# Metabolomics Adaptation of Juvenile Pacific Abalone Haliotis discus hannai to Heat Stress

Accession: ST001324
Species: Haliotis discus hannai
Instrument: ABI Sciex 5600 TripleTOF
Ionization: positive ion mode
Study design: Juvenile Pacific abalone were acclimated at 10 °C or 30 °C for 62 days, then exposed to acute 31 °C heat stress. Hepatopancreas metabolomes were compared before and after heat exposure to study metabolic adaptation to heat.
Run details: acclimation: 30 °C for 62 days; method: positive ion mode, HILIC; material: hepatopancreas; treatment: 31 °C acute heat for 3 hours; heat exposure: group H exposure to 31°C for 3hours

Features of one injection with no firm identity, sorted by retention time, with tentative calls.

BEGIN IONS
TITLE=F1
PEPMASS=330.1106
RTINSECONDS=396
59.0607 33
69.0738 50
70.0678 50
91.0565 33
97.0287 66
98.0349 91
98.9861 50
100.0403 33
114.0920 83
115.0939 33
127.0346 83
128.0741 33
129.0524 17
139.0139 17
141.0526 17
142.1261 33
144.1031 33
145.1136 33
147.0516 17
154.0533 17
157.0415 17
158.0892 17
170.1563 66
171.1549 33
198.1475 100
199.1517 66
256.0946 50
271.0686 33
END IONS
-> Precursor loses C8H13NO5 to 127.0346. Small ions: 139.0139 C5H3N2O3+, 100.0403 C4H6NO2+, 59.0607 C2H7N2+. Formula: undetermined. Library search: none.

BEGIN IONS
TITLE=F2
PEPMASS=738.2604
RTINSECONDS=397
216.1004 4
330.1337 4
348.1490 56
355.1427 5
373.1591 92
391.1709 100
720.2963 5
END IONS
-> Ranked ion formulas (unconfirmed): C27H48NO22+ (90% of fragment height); C34H44NO17+ (90% of fragment height). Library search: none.

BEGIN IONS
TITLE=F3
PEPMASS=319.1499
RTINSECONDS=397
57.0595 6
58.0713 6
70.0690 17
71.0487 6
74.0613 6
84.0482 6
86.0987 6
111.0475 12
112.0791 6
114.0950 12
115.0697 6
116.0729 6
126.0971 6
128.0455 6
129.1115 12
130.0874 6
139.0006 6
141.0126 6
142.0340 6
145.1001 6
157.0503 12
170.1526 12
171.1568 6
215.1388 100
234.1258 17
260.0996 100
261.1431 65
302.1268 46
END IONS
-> Precursor loses NH3 to 302.1268. Small ions: 116.0729 C5H10NO2+, 86.0987 C5H12N+, 74.0613 C3H8NO+. Formula: undetermined. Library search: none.

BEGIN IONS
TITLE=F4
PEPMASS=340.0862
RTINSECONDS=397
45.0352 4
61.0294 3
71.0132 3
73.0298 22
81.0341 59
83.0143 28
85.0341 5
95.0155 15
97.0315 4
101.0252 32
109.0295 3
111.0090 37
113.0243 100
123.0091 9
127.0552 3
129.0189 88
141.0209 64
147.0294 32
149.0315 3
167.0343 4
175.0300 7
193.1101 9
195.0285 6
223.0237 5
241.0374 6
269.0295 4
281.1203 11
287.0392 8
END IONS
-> Small ions: 113.0243 C5H5O3+, 111.0090 C5H3O3+, 83.0143 C4H3O2+, 73.0298 C3H5O2+. Formula: undetermined. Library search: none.

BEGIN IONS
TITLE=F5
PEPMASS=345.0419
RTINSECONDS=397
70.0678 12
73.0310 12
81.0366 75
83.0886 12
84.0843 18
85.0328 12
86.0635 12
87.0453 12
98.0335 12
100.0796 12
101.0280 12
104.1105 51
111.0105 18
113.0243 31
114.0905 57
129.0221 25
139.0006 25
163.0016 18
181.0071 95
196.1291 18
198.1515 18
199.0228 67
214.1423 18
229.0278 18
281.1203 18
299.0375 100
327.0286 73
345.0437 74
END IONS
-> Small ions: 113.0243 C5H5O3+, 87.0453 C4H7O2+. Ranked ion formulas (unconfirmed): C12H8F3N4O5+ (62% of fragment height). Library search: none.

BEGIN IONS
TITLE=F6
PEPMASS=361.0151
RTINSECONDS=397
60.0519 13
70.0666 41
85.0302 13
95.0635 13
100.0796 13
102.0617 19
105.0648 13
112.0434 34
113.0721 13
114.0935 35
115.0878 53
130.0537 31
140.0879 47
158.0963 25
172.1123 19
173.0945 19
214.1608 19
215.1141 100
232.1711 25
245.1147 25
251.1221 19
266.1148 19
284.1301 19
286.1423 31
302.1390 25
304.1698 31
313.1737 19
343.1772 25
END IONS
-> Small ions: 115.0878 C5H11N2O+, 114.0935 C6H12NO+, 113.0721 C5H9N2O+, 85.0302 C4H5O2+, 70.0666 C4H8N+. Possible markers: 70.0666 (proline immonium). Formula: undetermined. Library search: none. The spectrum may be mixed.

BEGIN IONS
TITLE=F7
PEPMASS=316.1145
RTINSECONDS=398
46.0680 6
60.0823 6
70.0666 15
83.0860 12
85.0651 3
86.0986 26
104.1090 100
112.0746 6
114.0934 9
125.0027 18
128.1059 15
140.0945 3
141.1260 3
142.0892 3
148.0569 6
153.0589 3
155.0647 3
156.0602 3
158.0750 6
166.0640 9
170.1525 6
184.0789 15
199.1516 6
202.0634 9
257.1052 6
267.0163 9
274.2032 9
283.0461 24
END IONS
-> Small ions: 114.0934 C6H12NO+, 104.1090 C5H14NO+, 86.0986 C5H12N+, 83.0860 C6H11+, 70.0666 C4H8N+, 60.0823 C3H10N+. Possible markers: 104.1090 (choline), 86.0986 (leucine or isoleucine immonium). Formula: undetermined. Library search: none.

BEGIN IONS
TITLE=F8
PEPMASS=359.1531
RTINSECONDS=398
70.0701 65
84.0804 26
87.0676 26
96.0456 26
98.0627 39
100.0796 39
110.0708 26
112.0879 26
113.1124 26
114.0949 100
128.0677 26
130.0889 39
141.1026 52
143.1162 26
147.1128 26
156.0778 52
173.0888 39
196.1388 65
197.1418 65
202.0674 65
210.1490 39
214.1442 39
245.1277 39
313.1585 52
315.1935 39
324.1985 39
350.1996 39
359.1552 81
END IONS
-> Precursor loses C8H13NO5 to 156.0778. Small ions: 147.1128 C6H15N2O2+, 130.0889 C6H12NO2+, 84.0804 C5H10N+. Possible markers: 84.0804 (lysine or pipecolate immonium). Formula: undetermined. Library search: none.

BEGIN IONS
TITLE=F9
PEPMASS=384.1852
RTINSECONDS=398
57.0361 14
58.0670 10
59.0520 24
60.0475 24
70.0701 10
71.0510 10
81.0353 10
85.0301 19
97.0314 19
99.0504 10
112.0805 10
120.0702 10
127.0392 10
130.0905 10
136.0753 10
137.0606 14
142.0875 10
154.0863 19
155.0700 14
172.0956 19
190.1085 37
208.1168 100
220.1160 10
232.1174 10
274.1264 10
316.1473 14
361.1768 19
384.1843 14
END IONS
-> Best ion formula, uncertain: C15H30NO10+.

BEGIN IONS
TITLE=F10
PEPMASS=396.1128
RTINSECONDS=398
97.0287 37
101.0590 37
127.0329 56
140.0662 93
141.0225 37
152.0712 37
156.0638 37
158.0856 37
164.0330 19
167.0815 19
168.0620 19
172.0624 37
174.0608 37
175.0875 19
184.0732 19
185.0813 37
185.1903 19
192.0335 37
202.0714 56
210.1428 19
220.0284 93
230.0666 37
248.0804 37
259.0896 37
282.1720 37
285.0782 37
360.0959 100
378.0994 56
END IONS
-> Precursor loses 2 H2O to 360.0959. Ranked ion formulas (unconfirmed): C13H23N3O9P+ (90% of fragment height). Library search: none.

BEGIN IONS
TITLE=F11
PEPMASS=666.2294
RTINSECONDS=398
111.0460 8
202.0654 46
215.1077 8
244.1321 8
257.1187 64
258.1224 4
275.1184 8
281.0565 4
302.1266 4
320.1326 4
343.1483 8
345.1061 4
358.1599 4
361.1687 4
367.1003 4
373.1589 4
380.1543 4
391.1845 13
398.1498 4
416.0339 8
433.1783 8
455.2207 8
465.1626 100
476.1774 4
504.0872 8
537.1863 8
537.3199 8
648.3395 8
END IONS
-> Ranked ion formulas (unconfirmed): C38H36NO10+ (92% of fragment height); C24H41N3NaO17+ (92% of fragment height). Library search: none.

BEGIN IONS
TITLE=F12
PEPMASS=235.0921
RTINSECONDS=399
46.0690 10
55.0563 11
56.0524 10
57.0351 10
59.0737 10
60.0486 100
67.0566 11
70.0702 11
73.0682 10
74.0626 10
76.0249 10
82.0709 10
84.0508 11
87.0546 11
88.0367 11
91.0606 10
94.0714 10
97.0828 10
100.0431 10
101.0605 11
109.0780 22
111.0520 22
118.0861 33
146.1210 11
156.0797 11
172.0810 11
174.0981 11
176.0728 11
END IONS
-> Small ions: 118.0861 C5H12NO2+, 109.0780 C6H9N2+, 87.0546 C3H7N2O+, 57.0351 C3H5O+. Formula: undetermined. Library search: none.

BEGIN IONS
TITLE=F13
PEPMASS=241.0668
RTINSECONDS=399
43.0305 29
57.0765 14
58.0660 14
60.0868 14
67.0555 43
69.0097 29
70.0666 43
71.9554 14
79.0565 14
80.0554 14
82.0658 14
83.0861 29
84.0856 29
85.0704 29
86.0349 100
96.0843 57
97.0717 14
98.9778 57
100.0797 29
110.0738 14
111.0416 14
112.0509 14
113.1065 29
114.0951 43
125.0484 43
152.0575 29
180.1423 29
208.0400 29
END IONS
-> Small ions: 83.0861 C6H11+, 82.0658 C5H8N+, 79.0565 C6H7+, 70.0666 C4H8N+, 69.0097 C2HN2O+, 67.0555 C5H7+, 58.0660 C3H8N+. Possible markers: 70.0666 (proline immonium). Formula: undetermined. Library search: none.

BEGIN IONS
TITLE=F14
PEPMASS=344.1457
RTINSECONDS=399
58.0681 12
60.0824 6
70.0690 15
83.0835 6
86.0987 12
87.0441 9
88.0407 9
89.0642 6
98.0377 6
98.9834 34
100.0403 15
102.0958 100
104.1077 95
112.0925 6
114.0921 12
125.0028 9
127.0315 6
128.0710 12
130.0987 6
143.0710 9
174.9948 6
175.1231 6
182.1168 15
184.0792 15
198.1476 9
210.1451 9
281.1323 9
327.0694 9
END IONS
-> Small ions: 104.1077 C5H14NO+, 100.0403 C4H6NO2+, 88.0407 C3H6NO2+, 87.0441 C4H7O2+, 60.0824 C3H10N+. Possible markers: 104.1077 (choline). Formula: undetermined. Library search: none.

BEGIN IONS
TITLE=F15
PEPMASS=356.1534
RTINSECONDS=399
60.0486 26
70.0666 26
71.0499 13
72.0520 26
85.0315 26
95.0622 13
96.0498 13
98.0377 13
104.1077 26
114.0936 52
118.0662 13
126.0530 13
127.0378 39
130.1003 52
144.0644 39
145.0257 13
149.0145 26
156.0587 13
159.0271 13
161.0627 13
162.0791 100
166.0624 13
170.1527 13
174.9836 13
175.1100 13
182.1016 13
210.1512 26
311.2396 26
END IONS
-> Small ions: 118.0662 C8H8N+, 114.0936 C6H12NO+, 104.1077 C5H14NO+, 95.0622 C5H7N2+, 70.0666 C4H8N+. Possible markers: 104.1077 (choline), 70.0666 (proline immonium). Formula: undetermined. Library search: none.

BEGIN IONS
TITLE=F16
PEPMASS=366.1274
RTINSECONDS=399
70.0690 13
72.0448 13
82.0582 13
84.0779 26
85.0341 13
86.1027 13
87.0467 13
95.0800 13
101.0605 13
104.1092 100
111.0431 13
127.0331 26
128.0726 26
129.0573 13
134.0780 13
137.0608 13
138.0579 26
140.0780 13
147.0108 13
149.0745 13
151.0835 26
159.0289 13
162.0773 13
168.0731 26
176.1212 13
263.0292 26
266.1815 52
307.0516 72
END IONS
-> Small ions: 104.1092 C5H14NO+, 72.0448 C3H6NO+. Possible markers: 104.1092 (choline). Formula: undetermined. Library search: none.

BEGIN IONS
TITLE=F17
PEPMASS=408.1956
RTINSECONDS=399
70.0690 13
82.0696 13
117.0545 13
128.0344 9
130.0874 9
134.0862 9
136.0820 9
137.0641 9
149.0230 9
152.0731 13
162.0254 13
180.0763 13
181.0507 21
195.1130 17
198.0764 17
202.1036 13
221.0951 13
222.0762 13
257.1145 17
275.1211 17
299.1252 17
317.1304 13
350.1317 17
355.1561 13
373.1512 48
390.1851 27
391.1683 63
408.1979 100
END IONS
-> Small ions: 117.0545 C5H9O3+. Ranked ion formulas (unconfirmed): C20H30N3O4S+ (87% of fragment height). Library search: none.

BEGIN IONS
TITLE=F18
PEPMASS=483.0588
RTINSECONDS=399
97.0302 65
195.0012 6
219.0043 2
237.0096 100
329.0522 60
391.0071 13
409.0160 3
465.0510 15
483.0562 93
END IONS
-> Precursor loses H2O to 465.0510. Ranked ion formulas (unconfirmed): C24H16N2NaO6S+ (100% of fragment height). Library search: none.

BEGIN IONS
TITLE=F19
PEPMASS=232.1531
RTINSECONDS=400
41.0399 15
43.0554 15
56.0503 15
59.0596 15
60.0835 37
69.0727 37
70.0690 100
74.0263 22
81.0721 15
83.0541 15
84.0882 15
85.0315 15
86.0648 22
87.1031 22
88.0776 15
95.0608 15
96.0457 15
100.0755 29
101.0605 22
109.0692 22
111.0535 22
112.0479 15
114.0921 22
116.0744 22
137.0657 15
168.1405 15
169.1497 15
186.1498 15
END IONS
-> Precursor loses CH2O2 to 186.1498, CH2O2 + H2O to 168.1405. Small ions: 59.0596 C2H7N2+, 56.0503 C3H6N+. Formula: undetermined. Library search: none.
